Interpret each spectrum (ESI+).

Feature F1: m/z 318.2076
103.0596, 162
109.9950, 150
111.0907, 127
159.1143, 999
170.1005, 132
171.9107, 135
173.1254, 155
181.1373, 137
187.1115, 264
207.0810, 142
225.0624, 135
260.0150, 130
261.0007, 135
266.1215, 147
Tentative composition C19H28NO3+. Some main peaks are unassigned, so the spectrum may be mixed. Eluted at 131 s.

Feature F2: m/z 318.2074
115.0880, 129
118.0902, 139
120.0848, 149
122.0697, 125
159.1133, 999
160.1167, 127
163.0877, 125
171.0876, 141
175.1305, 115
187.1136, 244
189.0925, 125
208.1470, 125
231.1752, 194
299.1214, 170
Tentative composition C19H28NO3+. Some main peaks are unassigned, so the spectrum may be mixed. Eluted at 130 s.

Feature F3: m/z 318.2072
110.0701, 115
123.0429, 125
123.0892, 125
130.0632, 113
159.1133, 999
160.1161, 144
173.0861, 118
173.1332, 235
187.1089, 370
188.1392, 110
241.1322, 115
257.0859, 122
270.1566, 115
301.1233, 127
Tentative composition C19H28NO3+. Some main peaks are unassigned, so the spectrum may be mixed. Eluted at 132 s.

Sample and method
Organism listed for the study: Homo sapiens
Mass spectrometer: maXis
Project: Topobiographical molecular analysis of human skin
